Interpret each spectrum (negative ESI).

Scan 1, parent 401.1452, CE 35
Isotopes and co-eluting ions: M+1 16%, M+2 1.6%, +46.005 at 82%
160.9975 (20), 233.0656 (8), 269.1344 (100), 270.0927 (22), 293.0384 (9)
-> The ion is C18H25O10-. This scan alone may not settle the call. Some main peaks are unassigned, so the spectrum may be mixed. Eluted at 37.9 min.

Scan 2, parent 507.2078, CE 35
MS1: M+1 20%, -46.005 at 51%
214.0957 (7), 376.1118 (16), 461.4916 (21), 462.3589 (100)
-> The ion is C22H35O13-. This scan alone may not settle the call. Some main peaks are unassigned, so the spectrum may be mixed. Eluted at 37.9 min.

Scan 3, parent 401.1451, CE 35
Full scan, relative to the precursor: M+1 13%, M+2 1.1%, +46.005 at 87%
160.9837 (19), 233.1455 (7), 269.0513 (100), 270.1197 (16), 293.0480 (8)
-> The ion is C18H25O10-. This scan alone may not settle the call. Confidence 0.94. Eluted at 38.0 min.
Annotated peaks: 269.0513 = C8H13O10-

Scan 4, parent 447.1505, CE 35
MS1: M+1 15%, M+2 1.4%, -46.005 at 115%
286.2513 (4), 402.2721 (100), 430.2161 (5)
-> The ion is C19H27O12-. This ion alone may not settle the call. Some main peaks are unassigned, so the spectrum may be mixed. Eluted at 38.0 min.

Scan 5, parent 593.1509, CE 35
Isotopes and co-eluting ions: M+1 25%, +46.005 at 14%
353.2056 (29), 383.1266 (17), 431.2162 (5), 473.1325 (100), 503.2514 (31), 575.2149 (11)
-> Ion formula probably C27H29O15-. Eluted at 38.0 min.

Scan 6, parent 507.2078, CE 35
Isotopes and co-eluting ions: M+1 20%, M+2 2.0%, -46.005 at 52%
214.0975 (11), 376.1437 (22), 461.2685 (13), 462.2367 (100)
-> The ion is C22H35O13-. This scan alone may not settle the call. Some main peaks are unassigned, so the spectrum may be mixed. Eluted at 38.0 min.

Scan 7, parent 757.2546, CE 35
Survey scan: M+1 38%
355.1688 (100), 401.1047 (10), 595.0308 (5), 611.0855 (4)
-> Ion formula probably C34H45O19-. This scan alone may not settle the call. Eluted at 38.1 min.

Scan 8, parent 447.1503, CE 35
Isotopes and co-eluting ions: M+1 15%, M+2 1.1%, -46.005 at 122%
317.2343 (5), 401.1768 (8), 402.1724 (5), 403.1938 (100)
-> Ion formula probably C19H27O12-. Some main peaks are unassigned, so the spectrum may be mixed. Eluted at 38.1 min.

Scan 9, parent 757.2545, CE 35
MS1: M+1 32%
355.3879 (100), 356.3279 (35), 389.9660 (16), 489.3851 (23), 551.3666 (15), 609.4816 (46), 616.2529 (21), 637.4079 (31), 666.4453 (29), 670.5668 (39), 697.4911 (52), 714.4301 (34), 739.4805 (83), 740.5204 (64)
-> Ion formula probably C34H45O19-. This scan alone may not settle the call. Some main peaks are unassigned, so the spectrum may be mixed. Eluted at 38.1 min.

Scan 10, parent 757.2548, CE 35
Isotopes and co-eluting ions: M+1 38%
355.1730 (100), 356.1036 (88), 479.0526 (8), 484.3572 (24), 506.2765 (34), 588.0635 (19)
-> Ion formula probably C34H45O19-. This scan alone may not settle the call. Eluted at 38.2 min.

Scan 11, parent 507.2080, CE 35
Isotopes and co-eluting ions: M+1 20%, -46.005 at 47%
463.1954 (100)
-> Ion formula probably C22H35O13-. This scan alone may not settle the call. Some main peaks are unassigned, so the spectrum may be mixed. Eluted at 38.2 min.

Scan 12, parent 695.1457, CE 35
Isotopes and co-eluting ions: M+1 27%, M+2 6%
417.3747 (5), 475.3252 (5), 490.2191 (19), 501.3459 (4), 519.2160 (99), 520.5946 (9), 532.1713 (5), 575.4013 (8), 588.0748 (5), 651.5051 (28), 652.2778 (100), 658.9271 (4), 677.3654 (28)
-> Ion formula probably C30H31O19-. This scan alone may not settle the call. Some main peaks are unassigned, so the spectrum may be mixed. Eluted at 38.2 min.

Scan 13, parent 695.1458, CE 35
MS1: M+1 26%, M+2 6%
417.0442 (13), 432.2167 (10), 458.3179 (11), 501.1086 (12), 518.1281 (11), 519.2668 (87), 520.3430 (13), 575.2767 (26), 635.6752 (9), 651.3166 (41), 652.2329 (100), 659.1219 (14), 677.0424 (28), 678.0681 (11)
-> Ion formula probably C30H31O19-. This scan alone may not settle the call. Some main peaks are unassigned, so the spectrum may be mixed. Eluted at 38.2 min.

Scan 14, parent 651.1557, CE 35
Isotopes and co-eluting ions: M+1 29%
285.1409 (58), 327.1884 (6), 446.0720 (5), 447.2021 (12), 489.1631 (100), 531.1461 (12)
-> Ion formula probably C29H31O17-. This scan alone may not settle the call. Eluted at 38.3 min.

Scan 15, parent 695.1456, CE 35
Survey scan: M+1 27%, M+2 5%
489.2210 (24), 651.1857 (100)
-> Ion formula probably C30H31O19-. This scan alone may not settle the call. Some main peaks are unassigned, so the spectrum may be mixed. Eluted at 38.3 min.

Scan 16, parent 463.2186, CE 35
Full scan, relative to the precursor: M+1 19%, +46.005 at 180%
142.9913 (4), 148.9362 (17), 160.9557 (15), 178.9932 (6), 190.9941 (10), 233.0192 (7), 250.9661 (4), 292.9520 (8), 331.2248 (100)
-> Ion formula probably C21H35O11-. This scan alone may not settle the call. Some main peaks are unassigned, so the spectrum may be mixed. Eluted at 38.3 min.

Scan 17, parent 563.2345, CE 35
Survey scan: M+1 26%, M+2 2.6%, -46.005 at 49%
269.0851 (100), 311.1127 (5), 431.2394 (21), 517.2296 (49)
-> The ion is C25H39O14-. This scan alone may not settle the call. Eluted at 38.3 min.

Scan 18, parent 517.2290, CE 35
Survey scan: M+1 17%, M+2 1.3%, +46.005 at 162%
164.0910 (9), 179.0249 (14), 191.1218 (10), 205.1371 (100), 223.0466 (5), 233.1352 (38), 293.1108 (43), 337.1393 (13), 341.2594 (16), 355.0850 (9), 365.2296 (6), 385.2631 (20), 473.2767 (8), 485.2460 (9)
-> Ion formula probably C24H37O12-. This ion alone may not settle the call. Some main peaks are unassigned, so the spectrum may be mixed. Eluted at 38.3 min.

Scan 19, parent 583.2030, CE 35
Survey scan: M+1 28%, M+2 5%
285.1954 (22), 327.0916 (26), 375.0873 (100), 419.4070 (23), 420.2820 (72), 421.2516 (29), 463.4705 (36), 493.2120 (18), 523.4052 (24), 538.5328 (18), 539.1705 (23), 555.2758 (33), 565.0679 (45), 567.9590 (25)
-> Ion formula probably C27H35O14-. This scan alone may not settle the call. Some main peaks are unassigned, so the spectrum may be mixed. Eluted at 38.3 min.

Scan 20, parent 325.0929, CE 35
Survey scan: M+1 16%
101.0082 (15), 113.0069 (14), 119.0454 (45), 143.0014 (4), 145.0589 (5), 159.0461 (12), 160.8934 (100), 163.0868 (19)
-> Ion formula probably C15H17O8-. Some main peaks are unassigned, so the spectrum may be mixed. Eluted at 38.4 min.

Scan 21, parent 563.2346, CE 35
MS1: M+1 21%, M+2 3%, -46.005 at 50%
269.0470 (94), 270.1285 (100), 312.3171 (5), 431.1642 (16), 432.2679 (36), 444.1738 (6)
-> Ion formula probably C25H39O14-. This scan alone may not settle the call. Eluted at 38.4 min.

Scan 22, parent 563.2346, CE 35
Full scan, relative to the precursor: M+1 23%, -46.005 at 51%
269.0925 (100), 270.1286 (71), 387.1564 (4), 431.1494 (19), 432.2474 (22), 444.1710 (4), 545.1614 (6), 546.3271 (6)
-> Ion formula probably C25H39O14-. This scan alone may not settle the call. Some main peaks are unassigned, so the spectrum may be mixed. Eluted at 38.5 min.

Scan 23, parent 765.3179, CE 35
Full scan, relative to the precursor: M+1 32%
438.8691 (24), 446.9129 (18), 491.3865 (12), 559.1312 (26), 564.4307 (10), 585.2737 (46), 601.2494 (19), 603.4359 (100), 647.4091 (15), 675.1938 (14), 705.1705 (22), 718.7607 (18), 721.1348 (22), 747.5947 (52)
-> Ion formula probably C34H53O19-. This scan alone may not settle the call. Some main peaks are unassigned, so the spectrum may be mixed. Eluted at 38.5 min.

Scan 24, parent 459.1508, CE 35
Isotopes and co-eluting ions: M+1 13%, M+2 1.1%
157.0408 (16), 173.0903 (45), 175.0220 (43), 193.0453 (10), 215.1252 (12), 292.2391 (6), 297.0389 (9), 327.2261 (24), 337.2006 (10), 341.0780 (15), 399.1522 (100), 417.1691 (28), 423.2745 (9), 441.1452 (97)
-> Ion formula probably C20H27O12-. This scan alone may not settle the call. Eluted at 38.5 min.

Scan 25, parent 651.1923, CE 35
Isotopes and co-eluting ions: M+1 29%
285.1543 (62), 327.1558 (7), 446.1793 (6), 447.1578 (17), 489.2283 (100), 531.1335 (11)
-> Ion formula probably C30H35O16-. This scan alone may not settle the call. Some main peaks are unassigned, so the spectrum may be mixed. Eluted at 38.5 min.

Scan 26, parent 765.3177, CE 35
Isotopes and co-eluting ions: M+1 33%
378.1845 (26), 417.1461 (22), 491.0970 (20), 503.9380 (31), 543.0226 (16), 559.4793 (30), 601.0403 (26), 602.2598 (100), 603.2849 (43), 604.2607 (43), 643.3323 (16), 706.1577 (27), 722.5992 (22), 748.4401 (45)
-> Ion formula probably C34H53O19-. This scan alone may not settle the call. Eluted at 38.5 min.

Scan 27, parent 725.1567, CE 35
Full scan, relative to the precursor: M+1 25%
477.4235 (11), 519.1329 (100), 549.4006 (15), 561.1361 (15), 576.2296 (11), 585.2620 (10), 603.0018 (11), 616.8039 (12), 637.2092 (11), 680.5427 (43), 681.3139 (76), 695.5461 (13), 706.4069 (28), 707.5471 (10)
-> Ion formula probably C31H33O20-. This scan alone may not settle the call. Some main peaks are unassigned, so the spectrum may be mixed. Eluted at 38.5 min.

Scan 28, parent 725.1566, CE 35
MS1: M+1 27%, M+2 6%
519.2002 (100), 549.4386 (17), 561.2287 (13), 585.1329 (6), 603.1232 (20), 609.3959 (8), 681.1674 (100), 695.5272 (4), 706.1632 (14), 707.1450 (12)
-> Ion formula probably C31H33O20-. Confidence 0.74. Eluted at 38.5 min.
Annotated peaks: 681.1674 = C30H33O18- loss of CO2; 707.1450 = C31H31O19- loss of H2O

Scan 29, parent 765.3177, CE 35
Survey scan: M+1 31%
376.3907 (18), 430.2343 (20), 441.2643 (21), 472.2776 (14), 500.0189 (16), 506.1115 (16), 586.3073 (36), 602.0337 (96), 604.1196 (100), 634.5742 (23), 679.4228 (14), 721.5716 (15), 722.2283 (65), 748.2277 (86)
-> Ion formula probably C34H53O19-. This scan alone may not settle the call. Some main peaks are unassigned, so the spectrum may be mixed. Eluted at 38.5 min.

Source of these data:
Listed for the study as a whole: Petroselinum crispum, blank sample
Mass spectrometer: LTQ-FT (Thermo Fisher Scientific)
Sample: tissue: shoot; cultivar: Paramount; treatment: greenhouse grown; organism: Petroselinum crispum
Study: LC-MS analysis of parsley
